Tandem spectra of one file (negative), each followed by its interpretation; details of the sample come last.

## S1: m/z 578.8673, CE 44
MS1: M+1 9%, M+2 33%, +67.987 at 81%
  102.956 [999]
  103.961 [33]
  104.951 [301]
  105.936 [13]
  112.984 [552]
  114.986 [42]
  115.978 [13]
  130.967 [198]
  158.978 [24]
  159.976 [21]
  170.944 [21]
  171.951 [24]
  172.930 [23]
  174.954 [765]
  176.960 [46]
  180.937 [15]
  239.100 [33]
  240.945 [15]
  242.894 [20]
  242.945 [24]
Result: Reads as inorganic or metal-containing ion. Estimated probability 0.80. Elutes at 0.8 min.

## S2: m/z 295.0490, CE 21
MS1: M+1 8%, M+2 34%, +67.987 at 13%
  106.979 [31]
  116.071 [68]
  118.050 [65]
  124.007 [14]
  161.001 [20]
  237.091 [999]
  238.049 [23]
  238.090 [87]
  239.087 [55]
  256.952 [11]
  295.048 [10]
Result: Unknown. Elutes at 1.1 min.

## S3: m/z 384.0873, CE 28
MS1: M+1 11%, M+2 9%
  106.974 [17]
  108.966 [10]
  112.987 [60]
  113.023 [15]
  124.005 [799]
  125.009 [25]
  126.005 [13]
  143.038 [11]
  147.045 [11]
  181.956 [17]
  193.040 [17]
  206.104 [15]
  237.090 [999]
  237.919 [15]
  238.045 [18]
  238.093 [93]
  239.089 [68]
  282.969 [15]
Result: Unassigned. Elutes at 1.1 min.

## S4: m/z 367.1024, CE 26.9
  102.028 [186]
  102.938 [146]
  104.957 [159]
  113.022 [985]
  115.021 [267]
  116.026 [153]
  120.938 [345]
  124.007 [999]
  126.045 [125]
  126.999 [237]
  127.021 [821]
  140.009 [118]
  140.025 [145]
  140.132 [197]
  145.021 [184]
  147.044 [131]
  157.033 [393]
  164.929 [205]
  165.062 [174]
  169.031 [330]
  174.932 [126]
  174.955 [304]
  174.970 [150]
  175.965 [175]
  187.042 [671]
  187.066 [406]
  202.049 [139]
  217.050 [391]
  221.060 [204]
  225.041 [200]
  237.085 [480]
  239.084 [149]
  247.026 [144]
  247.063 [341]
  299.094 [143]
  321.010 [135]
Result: Mass differences fit C6H12O6 to 187.042. Elutes at 1.3 min.

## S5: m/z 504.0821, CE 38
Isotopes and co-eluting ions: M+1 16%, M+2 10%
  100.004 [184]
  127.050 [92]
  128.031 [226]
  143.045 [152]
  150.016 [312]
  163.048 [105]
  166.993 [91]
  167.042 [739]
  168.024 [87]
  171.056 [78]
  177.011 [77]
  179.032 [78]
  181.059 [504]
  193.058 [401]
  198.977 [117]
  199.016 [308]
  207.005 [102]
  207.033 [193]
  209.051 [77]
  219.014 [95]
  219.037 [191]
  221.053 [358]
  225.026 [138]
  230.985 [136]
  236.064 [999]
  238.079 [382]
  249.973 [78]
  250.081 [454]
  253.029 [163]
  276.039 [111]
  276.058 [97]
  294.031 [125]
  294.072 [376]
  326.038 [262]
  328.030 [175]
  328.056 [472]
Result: No confident match or formula. Elutes at 1.8 min.

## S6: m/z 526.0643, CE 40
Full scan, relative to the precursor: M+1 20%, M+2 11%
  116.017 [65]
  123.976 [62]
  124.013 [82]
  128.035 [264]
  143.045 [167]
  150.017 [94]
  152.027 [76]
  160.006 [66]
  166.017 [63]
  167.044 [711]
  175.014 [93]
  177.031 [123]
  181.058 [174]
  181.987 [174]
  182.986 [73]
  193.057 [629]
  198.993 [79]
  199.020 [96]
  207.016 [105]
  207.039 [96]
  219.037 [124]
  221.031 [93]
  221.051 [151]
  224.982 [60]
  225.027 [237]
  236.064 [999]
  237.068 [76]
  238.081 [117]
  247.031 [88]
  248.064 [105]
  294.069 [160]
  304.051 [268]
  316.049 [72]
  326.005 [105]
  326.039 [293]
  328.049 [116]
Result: Unassigned. Elutes at 1.8 min.

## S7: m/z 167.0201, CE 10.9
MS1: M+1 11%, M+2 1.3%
  100.040 [244]
  100.065 [11]
  103.037 [50]
  113.025 [120]
  122.934 [114]
  124.014 [999] (C4H2N3O2-)
  125.006 [18]
  132.867 [302]
  132.895 [11]
  134.863 [45]
  167.021 [386] (C5H3N4O3- (precursor))
Result: Tentatively Uric acid, O=c1[nH]c(=O)c2[nH]c(O)nc2[nH]1 or a related isomer (C5H4N4O3, [M-H]-). Estimated probability 0.52. Elutes at 2.2 min.
Candidates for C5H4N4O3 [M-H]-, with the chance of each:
  Uric acid, O=c1[nH]c(=O)c2[nH]c(O)nc2[nH]1 0.39
  2,4-dihydro-1H-pyrazolo[4,3-d]pyrimidine-3,5,7-trione, O=c1[nH]c(=O)c2[nH][nH]c(=O)c2[nH]1 0.04
  7-oxido-3,7-dihydropurin-7-ium-2,6-dione, O=c1[nH]c2c(c(=O)[nH]1)[NH+]([O-])C=N2 0.03
  3-hydroxy-5H-purine-2,6-dione, O=C1NC(=O)N(O)C2=NC=NC12 0.03
  something else 0.51

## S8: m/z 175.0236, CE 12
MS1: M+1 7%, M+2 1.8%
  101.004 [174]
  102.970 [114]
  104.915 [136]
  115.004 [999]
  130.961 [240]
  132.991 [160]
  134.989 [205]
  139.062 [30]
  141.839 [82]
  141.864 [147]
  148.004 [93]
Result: The ion is C6H7O6-. Elutes at 3.0 min.

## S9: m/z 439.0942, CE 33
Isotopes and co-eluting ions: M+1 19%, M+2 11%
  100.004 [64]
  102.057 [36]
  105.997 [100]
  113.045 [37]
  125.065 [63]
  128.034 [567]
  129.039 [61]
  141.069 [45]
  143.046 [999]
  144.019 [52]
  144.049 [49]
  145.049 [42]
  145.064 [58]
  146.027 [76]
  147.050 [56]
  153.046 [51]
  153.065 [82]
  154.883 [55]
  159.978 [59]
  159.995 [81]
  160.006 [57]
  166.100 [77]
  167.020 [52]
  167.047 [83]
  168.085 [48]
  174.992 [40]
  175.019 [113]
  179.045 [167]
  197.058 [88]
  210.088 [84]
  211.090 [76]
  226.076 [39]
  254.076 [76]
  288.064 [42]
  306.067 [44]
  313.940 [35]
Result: No confident match or formula. Elutes at 3.1 min.

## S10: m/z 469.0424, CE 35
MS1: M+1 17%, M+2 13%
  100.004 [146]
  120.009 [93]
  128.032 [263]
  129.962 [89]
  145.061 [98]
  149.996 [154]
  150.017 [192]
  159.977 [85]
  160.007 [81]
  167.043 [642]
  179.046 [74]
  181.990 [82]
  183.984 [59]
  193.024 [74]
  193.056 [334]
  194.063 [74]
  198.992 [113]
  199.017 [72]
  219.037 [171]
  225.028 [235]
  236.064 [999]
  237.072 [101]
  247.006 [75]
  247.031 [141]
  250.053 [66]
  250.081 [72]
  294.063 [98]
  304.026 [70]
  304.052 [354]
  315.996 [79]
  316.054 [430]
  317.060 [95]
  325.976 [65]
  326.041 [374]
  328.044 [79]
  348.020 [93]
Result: No annotation. Elutes at 3.2 min.

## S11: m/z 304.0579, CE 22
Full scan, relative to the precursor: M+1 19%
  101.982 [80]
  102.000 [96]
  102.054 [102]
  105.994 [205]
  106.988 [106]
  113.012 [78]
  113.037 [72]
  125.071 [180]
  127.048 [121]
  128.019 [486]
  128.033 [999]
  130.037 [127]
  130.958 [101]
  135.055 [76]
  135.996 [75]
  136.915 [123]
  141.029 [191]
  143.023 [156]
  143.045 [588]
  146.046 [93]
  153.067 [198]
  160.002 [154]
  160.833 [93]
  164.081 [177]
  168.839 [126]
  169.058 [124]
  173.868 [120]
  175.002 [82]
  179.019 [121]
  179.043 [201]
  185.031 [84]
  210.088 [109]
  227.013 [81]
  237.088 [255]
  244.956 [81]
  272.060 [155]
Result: Unassigned. Elutes at 3.3 min.

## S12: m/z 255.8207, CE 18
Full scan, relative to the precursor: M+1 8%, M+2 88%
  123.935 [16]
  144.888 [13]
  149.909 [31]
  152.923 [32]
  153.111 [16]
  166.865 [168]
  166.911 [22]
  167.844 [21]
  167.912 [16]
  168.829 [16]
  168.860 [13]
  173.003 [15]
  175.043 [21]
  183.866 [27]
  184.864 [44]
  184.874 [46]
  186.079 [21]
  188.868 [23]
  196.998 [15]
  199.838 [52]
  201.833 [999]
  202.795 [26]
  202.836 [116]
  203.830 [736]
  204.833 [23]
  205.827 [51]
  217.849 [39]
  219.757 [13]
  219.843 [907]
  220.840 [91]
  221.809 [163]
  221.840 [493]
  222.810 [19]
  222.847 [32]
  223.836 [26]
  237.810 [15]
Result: Reads as inorganic or metal-containing ion. Estimated probability 0.80. Elutes at 3.3 min.

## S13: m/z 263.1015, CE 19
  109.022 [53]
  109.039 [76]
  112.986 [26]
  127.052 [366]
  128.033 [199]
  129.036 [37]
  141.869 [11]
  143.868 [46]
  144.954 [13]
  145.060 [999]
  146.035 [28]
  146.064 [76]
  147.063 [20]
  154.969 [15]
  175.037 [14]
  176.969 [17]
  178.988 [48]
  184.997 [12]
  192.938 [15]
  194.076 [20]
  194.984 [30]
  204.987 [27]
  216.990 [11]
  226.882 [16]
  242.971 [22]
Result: No annotation. Elutes at 10.3 min.

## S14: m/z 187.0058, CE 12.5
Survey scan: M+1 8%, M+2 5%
  105.019 [20]
  106.027 [14]
  107.049 [999] (C7H7O-)
  108.052 [160]
  116.991 [45]
  146.940 [12]
  166.988 [23]
  170.839 [12]
  170.980 [29]
  187.007 [137] (C7H7O4S- (precursor))
Result: Tentatively p-Cresol sulfate, Cc1ccc(OS(=O)(=O)O)cc1 (C7H8O4S, [M-H]-). Estimated probability 0.59. Elutes at 12.0 min.
Candidates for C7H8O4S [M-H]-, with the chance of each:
  p-Cresol sulfate, Cc1ccc(OS(=O)(=O)O)cc1 0.59
  something else 0.41

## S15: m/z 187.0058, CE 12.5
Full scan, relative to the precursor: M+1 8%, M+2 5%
  105.015 [28]
  106.024 [38]
  106.042 [16]
  107.008 [43]
  107.050 [999] (C7H7O-)
  108.054 [76]
  140.998 [10]
  146.990 [31]
  157.931 [12]
  166.985 [30]
  168.856 [22]
  187.003 [180] (C7H7O4S- (precursor))
Result: Tentatively p-Cresol sulfate, Cc1ccc(OS(=O)(=O)O)cc1 (C7H8O4S, [M-H]-). A better scan would help confirm this. Estimated probability 0.56. Elutes at 12.8 min.
Candidates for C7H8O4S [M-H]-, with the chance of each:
  p-Cresol sulfate, Cc1ccc(OS(=O)(=O)O)cc1 0.56
  something else 0.44

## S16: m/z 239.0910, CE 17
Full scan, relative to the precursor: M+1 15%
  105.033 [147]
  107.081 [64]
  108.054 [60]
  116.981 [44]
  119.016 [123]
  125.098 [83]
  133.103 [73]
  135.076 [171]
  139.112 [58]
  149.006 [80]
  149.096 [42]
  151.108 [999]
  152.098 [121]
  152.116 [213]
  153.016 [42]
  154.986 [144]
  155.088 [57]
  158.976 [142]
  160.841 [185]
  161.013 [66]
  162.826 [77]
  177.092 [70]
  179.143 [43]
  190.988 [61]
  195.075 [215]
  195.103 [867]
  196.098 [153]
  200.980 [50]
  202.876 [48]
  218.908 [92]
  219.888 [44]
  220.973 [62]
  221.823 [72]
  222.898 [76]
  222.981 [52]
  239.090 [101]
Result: Likely formula C12H16O5 ([M-H]-, ion C12H15O5-). Some main peaks are unassigned, so the spectrum may be mixed. Elutes at 13.1 min.

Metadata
Organism or sample type: Homo sapiens
MS platform: Agilent 6550 QTOF
Run details: material: follicular fluid; method: HILIC negative mode; fertility status: Control; sample source: Follicular fluid
Title: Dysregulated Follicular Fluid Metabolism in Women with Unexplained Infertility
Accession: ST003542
